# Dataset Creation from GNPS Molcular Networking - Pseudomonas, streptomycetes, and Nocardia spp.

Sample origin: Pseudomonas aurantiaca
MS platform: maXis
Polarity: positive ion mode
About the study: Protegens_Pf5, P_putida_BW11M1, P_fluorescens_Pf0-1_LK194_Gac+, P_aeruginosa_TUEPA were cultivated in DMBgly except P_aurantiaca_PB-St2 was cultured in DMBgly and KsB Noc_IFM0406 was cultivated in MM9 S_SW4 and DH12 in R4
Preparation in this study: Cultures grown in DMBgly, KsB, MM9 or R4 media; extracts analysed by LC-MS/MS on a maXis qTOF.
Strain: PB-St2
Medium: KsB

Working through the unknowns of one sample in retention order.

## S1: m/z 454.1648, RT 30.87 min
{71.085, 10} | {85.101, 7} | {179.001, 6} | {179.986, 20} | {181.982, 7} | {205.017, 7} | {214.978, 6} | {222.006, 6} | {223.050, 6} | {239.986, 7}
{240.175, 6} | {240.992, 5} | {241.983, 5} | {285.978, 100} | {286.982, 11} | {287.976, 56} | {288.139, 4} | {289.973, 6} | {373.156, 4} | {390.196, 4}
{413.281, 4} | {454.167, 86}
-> Small ions: 85.101 C6H13+, 71.085 C5H11+.

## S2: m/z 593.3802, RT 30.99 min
{256.133, 6} | {257.115, 80} = C14H18NaO3+ | {258.119, 12} | {269.116, 83} = C15H18NaO3+ | {270.119, 14} | {274.145, 8} | {319.264, 9} = C21H35O2+ | {321.279, 10} = C21H37O2+ | {347.257, 62} = C20H36NaO3+ | {348.260, 17}
{349.236, 8} = C19H34NaO4+ | {359.256, 82} = C21H36NaO3+ | {360.260, 20} | {401.214, 7} | {442.227, 7} | {510.149, 10} | {549.392, 21} = C34H54NaO4+ loss of CO2 | {550.396, 9} | {575.371, 25} = C35H52NaO5+ loss of H2O | {576.375, 9}
{591.368, 18} | {593.382, 100} = precursor
-> Ion C35H54NaO6+, likely [M+Na]+ of C35H54O6; structure open. Confidence 0.85.

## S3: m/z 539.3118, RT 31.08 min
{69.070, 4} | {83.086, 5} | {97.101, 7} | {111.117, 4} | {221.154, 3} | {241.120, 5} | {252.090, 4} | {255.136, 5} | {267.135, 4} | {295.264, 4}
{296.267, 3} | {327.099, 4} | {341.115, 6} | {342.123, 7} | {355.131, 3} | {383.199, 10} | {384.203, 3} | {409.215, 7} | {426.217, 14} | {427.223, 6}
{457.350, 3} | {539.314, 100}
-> Small ions: 111.117 C8H15+, 97.101 C7H13+, 83.086 C6H11+, 69.070 C5H9+.

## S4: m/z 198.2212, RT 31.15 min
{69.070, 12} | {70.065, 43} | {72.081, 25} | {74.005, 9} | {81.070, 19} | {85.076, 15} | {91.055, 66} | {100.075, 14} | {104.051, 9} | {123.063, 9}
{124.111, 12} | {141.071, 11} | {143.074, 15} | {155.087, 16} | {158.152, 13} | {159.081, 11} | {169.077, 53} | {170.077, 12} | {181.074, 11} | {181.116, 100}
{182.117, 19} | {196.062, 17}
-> Ion formula probably C13H28N+.

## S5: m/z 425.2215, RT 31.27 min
{85.076, 2} | {197.071, 14} = C12H9N2O+ | {206.084, 3} | {207.092, 24} = C14H11N2+ | {208.095, 4} | {235.087, 44} = C15H11N2O+ | {236.091, 8} | {237.102, 4} = C15H13N2O+ | {261.102, 2} | {379.216, 2}
{407.212, 100} = C28H27N2O+ loss of H2O | {408.216, 31} | {409.218, 5} | {425.223, 25} = precursor
-> Ion C28H29N2O2+, likely [M+H]+ of C28H28N2O2; structure open. Confidence 0.81.

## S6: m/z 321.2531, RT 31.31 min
{71.049, 14} = C4H7O+ | {195.150, 100} = C11H19N2O+ | {196.153, 13} | {265.191, 22} = C15H25N2O2+ loss of C4H8 | {266.195, 5}
-> Ion C19H33N2O2+, likely [M+H]+ of C19H32N2O2; structure open. Confidence 0.86.

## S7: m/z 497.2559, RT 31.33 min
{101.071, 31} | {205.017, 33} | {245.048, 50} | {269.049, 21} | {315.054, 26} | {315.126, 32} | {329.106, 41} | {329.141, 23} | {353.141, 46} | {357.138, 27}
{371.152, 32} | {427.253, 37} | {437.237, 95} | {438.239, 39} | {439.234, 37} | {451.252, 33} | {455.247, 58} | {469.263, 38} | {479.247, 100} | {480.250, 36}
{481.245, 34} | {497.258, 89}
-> Mass differences fit H2O to 479.247, CO to 469.263, C2H2O to 455.247, C2H4O2 to 437.237. Small ions: 101.071 C4H9N2O+. Formula candidates: C29H38ClN2O3+, score 0.13.

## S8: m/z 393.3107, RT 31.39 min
{69.070, 9} = C5H9+ | {81.070, 8} = C6H9+ | {83.086, 11} = C6H11+ | {85.076, 100} = C4H9N2+ | {85.101, 12} = C6H13+ | {95.086, 6} = C7H11+ | {113.097, 15} = C7H13O+ | {135.118, 5} = C10H15+ | {153.127, 23} = C10H17O+ | {197.154, 7} = C12H21O2+
{221.227, 4} = C16H29+ | {223.087, 6} | {227.165, 10} = C13H23O3+ | {245.228, 8} | {249.222, 6} = C17H29O+ | {263.213, 8} = C16H27N2O+ | {263.237, 6} = C18H31O+ | {267.232, 20} = C17H31O2+ | {281.248, 16} = C18H33O2+ | {291.232, 7} = C19H31O2+
{309.242, 10} = C19H33O3+ loss of C4H8N2 | {374.341, 5}
-> Ion formula probably C23H41N2O3+. Confidence 0.67.

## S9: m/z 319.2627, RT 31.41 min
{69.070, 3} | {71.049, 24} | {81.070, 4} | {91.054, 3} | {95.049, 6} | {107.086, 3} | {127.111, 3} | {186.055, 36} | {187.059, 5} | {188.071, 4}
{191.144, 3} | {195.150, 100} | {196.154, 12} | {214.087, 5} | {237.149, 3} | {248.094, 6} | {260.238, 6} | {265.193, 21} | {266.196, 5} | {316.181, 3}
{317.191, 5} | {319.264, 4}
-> Ion formula probably C21H35O2+. This spectrum alone may not be enough to confirm it. Some main peaks are unassigned, so the spectrum may be mixed.

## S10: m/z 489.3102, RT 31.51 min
{197.165, 1} | {221.154, 1} | {293.166, 2} = C19H21N2O+ | {294.172, 1} | {318.174, 1} | {319.181, 1} | {321.160, 7} = C20H21N2O2+ | {322.164, 1} | {337.192, 4} = C21H25N2O2+ | {338.195, 1}
{345.196, 1} | {405.218, 2} = C25H29N2O3+ loss of C6H12 | {429.291, 1} | {447.301, 38} = C29H39N2O2+ loss of C2H2O | {448.305, 12} | {449.308, 2} | {461.317, 1} | {471.301, 3} = C31H39N2O2+ loss of H2O | {472.307, 1} | {489.312, 100} = precursor
-> Ion formula probably C31H41N2O3+. Confidence 0.51.

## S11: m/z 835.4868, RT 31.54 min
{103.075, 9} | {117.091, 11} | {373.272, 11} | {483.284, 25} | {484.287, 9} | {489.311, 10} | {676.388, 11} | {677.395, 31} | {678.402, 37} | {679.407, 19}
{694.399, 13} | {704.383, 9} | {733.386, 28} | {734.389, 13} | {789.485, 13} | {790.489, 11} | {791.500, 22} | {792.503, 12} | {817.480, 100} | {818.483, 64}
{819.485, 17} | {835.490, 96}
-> Mass differences fit H2O to 817.480, CO2 to 791.500, CH2O2 to 789.485. Small ions: 117.091 C6H13O2+, 103.075 C5H11O2+.

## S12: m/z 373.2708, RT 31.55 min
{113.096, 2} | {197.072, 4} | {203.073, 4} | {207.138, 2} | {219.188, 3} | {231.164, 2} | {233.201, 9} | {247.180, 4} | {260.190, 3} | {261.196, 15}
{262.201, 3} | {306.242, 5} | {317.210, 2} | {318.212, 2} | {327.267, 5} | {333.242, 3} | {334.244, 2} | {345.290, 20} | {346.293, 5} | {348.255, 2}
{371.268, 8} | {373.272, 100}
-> Mass differences fit CH2O2 to 327.267. Small ions: 113.096 C7H13O+.

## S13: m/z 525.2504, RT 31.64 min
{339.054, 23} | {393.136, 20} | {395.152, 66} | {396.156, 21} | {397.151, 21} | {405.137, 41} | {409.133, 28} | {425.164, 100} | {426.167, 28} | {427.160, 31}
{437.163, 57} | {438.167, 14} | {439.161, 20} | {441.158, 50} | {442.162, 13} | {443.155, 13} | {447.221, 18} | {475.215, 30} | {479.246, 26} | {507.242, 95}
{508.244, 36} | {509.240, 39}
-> Mass differences fit H2O to 507.242, CH2O2 to 479.246.

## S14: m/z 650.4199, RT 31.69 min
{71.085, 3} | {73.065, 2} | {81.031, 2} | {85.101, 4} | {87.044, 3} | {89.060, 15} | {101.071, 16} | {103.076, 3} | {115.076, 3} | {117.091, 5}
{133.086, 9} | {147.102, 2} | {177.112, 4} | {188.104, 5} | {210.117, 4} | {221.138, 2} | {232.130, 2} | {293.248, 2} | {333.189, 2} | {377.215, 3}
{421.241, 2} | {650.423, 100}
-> Small ions: 147.102 C7H15O3+, 133.086 C6H13O3+, 117.091 C6H13O2+, 115.076 C6H11O2+, 103.076 C5H11O2+, 101.071 C4H9N2O+, 89.060 C4H9O2+, 87.044 C4H7O2+, 85.101 C6H13+, 73.065 C4H9O+, 71.085 C5H11+. Commonly read as 133.086 (polyethylene glycol unit), 89.060 (polyethylene glycol unit), though other structures fit.

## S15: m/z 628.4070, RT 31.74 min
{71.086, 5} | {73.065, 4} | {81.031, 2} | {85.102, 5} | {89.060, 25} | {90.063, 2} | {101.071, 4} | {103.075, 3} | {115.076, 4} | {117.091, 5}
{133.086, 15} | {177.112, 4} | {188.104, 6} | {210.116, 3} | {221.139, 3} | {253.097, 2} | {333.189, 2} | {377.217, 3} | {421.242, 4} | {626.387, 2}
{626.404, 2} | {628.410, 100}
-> Small ions: 133.086 C6H13O3+, 115.076 C6H11O2+, 103.075 C5H11O2+, 101.071 C4H9N2O+, 89.060 C4H9O2+, 85.102 C6H13+, 73.065 C4H9O+, 71.086 C5H11+. Commonly read as 133.086 (polyethylene glycol unit), 89.060 (polyethylene glycol unit), though other structures fit.

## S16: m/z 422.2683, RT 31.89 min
{123.044, 25} = C7H7O2+ | {132.045, 100} = C8H6NO+ | {207.138, 87} = C13H19O2+ | {208.142, 13} | {221.072, 11} | {249.080, 17} = C16H11NO2+• | {273.149, 11} = C17H21O3+ | {291.233, 31} = C19H31O2+ | {309.242, 10} | {313.228, 39}
{319.157, 9} | {320.165, 15} = C21H22NO2+ | {323.213, 8} | {325.228, 23} | {334.181, 15} = C22H24NO2+ loss of C5H12O | {351.244, 23} | {365.296, 38} | {394.275, 12} = C26H36NO2+ loss of CO | {404.259, 23} = C27H34NO2+ loss of H2O | {405.263, 10}
{407.307, 55} | {422.270, 16} = precursor
-> Ion formula probably C27H36NO3+. Confidence 0.63.

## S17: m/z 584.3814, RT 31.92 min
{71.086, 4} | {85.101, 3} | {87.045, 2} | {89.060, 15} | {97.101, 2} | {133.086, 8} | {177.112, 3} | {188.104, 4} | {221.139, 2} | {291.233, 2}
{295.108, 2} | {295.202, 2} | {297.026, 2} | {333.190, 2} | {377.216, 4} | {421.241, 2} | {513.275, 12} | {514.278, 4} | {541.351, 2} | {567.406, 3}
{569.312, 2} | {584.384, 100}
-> Small ions: 133.086 C6H13O3+, 97.101 C7H13+, 89.060 C4H9O2+, 87.045 C4H7O2+, 85.101 C6H13+, 71.086 C5H11+. Commonly read as 133.086 (polyethylene glycol unit), 89.060 (polyethylene glycol unit), though other structures fit.

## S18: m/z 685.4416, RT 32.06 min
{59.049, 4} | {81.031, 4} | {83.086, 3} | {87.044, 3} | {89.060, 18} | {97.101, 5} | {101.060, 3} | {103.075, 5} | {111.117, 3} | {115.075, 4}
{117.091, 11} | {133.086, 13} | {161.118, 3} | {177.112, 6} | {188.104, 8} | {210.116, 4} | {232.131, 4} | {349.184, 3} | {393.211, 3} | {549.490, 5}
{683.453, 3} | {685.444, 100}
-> Small ions: 161.118 C8H17O3+, 133.086 C6H13O3+, 117.091 C6H13O2+, 111.117 C8H15+, 103.075 C5H11O2+, 101.060 C5H9O2+, 97.101 C7H13+, 89.060 C4H9O2+, 87.044 C4H7O2+, 83.086 C6H11+, 59.049 C3H7O+. Commonly read as 133.086 (polyethylene glycol unit), 89.060 (polyethylene glycol unit), though other structures fit.

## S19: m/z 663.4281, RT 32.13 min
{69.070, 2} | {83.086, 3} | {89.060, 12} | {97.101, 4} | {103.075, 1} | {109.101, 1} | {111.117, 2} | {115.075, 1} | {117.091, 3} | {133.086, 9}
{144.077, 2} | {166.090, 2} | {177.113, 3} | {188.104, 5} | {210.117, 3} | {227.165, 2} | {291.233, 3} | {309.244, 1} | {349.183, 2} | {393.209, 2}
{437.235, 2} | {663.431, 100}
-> Small ions: 144.077 C5H10N3O2+, 133.086 C6H13O3+, 117.091 C6H13O2+, 115.075 C6H11O2+, 111.117 C8H15+, 109.101 C8H13+, 103.075 C5H11O2+, 97.101 C7H13+, 89.060 C4H9O2+, 83.086 C6H11+, 69.070 C5H9+. Commonly read as 133.086 (polyethylene glycol unit), 89.060 (polyethylene glycol unit), though other structures fit.

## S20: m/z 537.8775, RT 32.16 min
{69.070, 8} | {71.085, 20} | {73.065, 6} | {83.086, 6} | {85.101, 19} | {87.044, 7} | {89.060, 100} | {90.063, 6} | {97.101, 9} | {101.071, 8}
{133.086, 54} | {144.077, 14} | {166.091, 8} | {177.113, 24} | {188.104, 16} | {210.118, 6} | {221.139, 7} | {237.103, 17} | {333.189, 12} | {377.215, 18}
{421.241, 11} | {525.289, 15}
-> Small ions: 133.086 C6H13O3+, 101.071 C4H9N2O+, 97.101 C7H13+, 89.060 C4H9O2+, 87.044 C4H7O2+, 85.101 C6H13+, 83.086 C6H11+, 73.065 C4H9O+, 71.085 C5H11+, 69.070 C5H9+. Commonly read as 133.086 (polyethylene glycol unit), 89.060 (polyethylene glycol unit), though other structures fit.

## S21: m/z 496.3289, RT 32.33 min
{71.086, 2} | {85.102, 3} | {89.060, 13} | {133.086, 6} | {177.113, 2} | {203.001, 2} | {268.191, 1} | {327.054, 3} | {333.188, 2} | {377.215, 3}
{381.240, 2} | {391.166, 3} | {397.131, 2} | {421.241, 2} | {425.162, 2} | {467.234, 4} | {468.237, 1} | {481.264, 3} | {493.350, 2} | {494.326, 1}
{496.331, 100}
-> Small ions: 133.086 C6H13O3+, 89.060 C4H9O2+, 85.102 C6H13+, 71.086 C5H11+. Commonly read as 133.086 (polyethylene glycol unit), 89.060 (polyethylene glycol unit), though other structures fit.

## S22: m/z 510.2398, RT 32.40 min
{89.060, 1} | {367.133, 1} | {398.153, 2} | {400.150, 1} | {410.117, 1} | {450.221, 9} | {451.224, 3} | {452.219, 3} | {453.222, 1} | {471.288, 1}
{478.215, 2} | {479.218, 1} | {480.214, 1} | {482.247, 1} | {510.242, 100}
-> Mass differences fit CO to 482.247, CH4O to 478.215, C2H4O2 to 450.221. Small ions: 89.060 C4H9O2+.
